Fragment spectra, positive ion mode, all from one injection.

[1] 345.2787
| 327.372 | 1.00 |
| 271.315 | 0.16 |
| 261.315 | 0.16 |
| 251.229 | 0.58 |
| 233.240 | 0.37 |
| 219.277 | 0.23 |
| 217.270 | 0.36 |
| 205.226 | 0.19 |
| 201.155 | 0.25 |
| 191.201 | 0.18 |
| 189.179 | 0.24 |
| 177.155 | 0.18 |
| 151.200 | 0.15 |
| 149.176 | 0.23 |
Ion formula probably C23H37O2+. This scan alone may not settle the call. Much of the strong signal is not assigned to this ion. RT = 33.7 min

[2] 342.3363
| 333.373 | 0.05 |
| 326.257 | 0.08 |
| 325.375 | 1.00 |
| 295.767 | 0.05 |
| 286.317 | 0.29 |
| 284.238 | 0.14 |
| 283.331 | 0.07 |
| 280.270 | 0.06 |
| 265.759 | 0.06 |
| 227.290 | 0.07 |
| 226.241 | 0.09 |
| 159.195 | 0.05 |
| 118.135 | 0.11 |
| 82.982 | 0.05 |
Ion formula probably C21H44NO2+. Much of the strong signal is not assigned to this ion. RT = 33.2 min

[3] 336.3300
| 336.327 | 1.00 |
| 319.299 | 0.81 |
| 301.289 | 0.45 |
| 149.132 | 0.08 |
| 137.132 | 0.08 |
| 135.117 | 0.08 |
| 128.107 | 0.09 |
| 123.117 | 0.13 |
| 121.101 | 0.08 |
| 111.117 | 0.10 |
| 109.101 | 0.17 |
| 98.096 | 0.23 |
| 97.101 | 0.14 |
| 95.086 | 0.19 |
Small ions: 135.117 C10H15+, 123.117 C9H15+, 121.101 C9H13+, 111.117 C8H15+, 109.101 C8H13+, 98.096 C6H12N+, 97.101 C7H13+, 95.086 C7H11+. RT = 33.4 min

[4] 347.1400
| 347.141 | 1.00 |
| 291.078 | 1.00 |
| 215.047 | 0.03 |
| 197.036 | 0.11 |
Mass differences fit C4H8 to 291.078. Tentative formulas, best first: C19H24O4P+, score 0.60; C20H24ClO3+, score 0.17. If right, neutral C19H23O4P, [M+H]+. Under C19H24O4P+: assigned ions: 291.078 C15H16O4P+, 197.036 C9H10O3P+. RT = 33.3 min

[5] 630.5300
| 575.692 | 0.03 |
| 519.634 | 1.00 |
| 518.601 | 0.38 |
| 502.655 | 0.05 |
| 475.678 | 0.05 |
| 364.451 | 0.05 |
Reads as inorganic or metal-containing ion. This scan alone may not settle the call. RT = 33.1 min

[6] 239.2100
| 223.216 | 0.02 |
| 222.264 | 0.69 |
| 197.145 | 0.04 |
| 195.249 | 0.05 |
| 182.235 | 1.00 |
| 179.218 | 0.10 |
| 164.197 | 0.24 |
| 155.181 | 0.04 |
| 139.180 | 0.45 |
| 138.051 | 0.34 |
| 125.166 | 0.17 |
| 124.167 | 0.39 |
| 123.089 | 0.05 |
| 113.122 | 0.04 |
Ion formula probably C14H27N2O+. This scan alone may not settle the call. Much of the strong signal is not assigned to this ion. RT = 33.6 min

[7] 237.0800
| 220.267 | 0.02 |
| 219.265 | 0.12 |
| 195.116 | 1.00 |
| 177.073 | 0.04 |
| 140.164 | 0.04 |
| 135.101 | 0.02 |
Ion formula probably C10H13N4OS+. This scan alone may not settle the call. Much of the strong signal is not assigned to this ion. RT = 33.4 min

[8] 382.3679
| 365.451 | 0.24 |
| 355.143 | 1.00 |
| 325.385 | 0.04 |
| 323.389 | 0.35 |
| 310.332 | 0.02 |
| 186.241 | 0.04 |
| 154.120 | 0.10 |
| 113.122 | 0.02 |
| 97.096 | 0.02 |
Ion formula probably C24H48NO2+. Much of the strong signal is not assigned to this ion. RT = 33.5 min

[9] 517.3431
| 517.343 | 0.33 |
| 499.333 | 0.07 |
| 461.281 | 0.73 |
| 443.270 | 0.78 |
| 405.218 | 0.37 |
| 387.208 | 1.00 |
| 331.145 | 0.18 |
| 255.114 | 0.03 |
Mass differences fit C4H8 to 461.281. Tentative formulas, best first: C31H50O4P+, score 0.45; C33H45N2O3+, score 0.12. RT = 34.0 min

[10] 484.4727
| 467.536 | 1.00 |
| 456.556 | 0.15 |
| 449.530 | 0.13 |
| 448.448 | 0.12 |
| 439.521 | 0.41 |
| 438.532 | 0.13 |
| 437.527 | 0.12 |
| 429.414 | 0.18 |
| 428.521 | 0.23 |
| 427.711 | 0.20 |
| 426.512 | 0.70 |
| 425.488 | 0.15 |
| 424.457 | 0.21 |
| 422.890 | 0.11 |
Ion formula probably C30H62NO3+. This scan alone may not settle the call. Much of the strong signal is not assigned to this ion. RT = 33.6 min

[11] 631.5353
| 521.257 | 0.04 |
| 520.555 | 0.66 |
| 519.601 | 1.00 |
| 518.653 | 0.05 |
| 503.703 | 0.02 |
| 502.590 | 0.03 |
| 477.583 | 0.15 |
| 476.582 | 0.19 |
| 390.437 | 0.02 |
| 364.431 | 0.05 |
Reads as inorganic or metal-containing ion. This scan alone may not settle the call. RT = 33.9 min

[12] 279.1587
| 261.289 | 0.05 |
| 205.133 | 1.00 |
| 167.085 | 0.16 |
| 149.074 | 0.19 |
Ion formula probably C16H23O4+. This scan alone may not settle the call. Much of the strong signal is not assigned to this ion. RT = 33.9 min

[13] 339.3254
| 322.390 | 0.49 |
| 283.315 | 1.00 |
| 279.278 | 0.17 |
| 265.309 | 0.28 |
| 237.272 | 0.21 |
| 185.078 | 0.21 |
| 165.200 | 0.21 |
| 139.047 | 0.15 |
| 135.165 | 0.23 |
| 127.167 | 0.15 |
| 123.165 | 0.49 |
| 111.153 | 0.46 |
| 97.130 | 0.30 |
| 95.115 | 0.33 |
The ion is C22H43O2+. This scan alone may not settle the call. Much of the strong signal is not assigned to this ion. RT = 33.5 min

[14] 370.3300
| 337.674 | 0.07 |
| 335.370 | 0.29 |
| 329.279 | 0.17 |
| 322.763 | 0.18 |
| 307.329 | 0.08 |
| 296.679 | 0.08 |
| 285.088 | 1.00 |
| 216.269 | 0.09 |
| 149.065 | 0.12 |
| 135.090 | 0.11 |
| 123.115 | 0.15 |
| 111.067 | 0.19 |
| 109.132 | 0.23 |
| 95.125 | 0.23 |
Ion formula probably C22H44NO3+. This scan alone may not settle the call. Much of the strong signal is not assigned to this ion. RT = 33.6 min

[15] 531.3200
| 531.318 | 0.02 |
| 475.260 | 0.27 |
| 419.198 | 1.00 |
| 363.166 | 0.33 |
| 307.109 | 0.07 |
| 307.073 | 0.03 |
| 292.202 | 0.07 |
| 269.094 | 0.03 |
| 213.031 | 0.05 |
Ion formula probably C31H48O5P+. RT = 34.0 min.
Peaks: 213.031 C9H10O4P+; 307.109 C16H20O4P+; 419.198 C23H32O5P+ loss of C8H16; 475.260 C27H40O5P+ loss of C4H8; 531.318 precursor

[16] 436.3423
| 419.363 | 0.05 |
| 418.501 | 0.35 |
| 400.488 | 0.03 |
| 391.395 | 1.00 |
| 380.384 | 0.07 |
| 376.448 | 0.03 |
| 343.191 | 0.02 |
Ion formula probably C26H46NO4+. This scan alone may not settle the call. Much of the strong signal is not assigned to this ion. RT = 33.5 min

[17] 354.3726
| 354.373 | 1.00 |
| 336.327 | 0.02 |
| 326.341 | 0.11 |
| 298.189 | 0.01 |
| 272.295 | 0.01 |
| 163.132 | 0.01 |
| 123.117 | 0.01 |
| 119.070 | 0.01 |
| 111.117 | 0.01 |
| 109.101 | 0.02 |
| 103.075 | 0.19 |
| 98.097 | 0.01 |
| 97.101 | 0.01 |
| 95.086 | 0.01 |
The ion is C23H48NO+. May be an in-source fragment. RT = 33.5 min

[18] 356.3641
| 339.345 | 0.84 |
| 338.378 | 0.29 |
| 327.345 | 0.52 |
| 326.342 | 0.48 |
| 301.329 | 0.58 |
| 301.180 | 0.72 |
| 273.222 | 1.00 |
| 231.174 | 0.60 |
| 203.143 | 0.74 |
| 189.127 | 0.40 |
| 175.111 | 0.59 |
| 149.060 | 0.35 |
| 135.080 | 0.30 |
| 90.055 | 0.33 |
Small ions: 90.055 C3H8NO2+. RT = 33.3 min

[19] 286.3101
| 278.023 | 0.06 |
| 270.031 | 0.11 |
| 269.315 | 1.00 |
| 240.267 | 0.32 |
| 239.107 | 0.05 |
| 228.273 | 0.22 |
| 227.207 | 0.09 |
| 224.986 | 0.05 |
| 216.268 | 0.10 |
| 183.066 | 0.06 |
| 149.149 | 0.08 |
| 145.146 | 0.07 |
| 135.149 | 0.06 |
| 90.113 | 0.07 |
Ion formula probably C18H40NO+. Much of the strong signal is not assigned to this ion. RT = 33.8 min

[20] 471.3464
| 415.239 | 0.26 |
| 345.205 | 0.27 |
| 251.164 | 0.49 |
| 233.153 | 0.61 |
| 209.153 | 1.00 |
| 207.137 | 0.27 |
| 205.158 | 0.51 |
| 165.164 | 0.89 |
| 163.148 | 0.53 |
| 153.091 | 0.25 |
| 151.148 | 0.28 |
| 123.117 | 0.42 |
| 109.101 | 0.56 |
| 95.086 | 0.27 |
Likely formula C30H46O4 ([M+H]+, ion C30H47O4+). RT = 33.3 min.
Peaks: 95.086 C7H11+; 109.101 C8H13+; 123.117 C9H15+; 151.148 C11H19+; 153.091 C9H13O2+; 163.148 C12H19+; 165.164 C12H21+; 205.158 C14H21O+; 207.137 C13H19O2+; 209.153 C13H21O2+; 233.153 C15H21O2+; 251.164 C15H23O3+; 345.205 C21H29O4+ loss of C9H18

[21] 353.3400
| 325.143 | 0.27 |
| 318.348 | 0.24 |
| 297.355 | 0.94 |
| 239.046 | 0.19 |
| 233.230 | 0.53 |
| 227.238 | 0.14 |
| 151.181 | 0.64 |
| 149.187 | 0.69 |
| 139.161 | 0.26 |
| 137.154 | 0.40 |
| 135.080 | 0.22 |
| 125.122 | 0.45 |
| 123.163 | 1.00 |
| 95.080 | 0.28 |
The ion is C23H45O2+. This scan alone may not settle the call. Much of the strong signal is not assigned to this ion. RT = 33.7 min

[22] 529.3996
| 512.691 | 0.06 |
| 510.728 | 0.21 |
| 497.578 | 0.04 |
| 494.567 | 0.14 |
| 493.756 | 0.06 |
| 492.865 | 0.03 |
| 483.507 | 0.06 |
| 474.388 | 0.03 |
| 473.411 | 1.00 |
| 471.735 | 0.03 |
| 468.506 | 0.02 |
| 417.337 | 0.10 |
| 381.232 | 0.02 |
Ion formula probably C32H53N2O4+. This ion alone may not settle the call. RT = 33.0 min.
Peaks: 417.337 C27H45O3+ loss of C5H8N2O; 473.411 C30H53N2O2+ loss of C2O2

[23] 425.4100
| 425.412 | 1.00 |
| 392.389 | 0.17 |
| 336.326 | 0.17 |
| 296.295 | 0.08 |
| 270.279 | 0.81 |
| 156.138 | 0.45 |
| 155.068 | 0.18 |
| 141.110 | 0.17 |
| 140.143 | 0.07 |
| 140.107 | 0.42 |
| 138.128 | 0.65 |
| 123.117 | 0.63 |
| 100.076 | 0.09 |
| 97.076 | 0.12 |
Small ions: 140.143 C9H18N+, 138.128 C9H16N+, 123.117 C9H15+, 97.076 C5H9N2+. Tentative formulas, best first: C26H53N2O2+, score 0.25. RT = 33.1 min

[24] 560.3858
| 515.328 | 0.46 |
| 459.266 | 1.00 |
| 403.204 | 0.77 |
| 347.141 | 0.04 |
Mass differences fit C2H7N to 515.328. Tentative formulas, best first: C33H55NO4P+, score 0.46. RT = 33.1 min

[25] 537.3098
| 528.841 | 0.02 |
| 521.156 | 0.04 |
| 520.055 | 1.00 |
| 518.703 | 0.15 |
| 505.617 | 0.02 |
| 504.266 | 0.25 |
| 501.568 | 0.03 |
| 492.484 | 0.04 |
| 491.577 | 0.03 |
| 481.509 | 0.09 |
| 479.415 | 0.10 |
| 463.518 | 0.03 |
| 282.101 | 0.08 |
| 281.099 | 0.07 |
Ion formula probably C31H47NaO4P+. This ion alone may not settle the call. RT = 33.3 min

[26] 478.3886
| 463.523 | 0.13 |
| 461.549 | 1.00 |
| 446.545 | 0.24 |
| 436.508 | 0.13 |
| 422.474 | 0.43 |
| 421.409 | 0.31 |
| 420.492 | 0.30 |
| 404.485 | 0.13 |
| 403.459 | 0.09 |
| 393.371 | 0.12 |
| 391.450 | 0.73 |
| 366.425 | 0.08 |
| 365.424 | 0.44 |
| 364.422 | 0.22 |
Ion formula probably C29H52NO4+. This scan alone may not settle the call. RT = 33.9 min

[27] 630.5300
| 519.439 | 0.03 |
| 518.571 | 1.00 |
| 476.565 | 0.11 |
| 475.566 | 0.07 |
Reads as inorganic or metal-containing ion. This scan alone may not settle the call. RT = 34.1 min

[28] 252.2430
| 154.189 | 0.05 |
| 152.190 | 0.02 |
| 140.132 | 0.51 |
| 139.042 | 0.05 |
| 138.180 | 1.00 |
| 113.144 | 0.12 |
The ion is C15H30N3+. This scan alone may not settle the call. Much of the strong signal is not assigned to this ion. RT = 33.7 min

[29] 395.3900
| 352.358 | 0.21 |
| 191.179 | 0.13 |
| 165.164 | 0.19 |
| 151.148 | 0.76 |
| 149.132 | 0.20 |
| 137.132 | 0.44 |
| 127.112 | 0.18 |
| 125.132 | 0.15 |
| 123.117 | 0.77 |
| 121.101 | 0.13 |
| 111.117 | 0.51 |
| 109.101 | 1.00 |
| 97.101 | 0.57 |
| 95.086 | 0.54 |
Likely formula C26H50O2 ([M+H]+, ion C26H51O2+). RT = 33.6 min.
Peaks: 95.086 C7H11+; 97.101 C7H13+; 109.101 C8H13+; 111.117 C8H15+; 121.101 C9H13+; 123.117 C9H15+; 125.132 C9H17+; 127.112 C8H15O+; 137.132 C10H17+; 149.132 C11H17+; 151.148 C11H19+; 165.164 C12H21+; 191.179 C14H23+

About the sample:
Sample origin: Homo sapiens
MS platform: LTQ Orbitrap Velos
Sample: method: lipidomics LC-MS/MS positive mode, HSS T3 column, LTQ Orbitrap Velos; treatment: icMERS-CoV infection; time: 36 h; material: primary human airway epithelial cells
Dataset: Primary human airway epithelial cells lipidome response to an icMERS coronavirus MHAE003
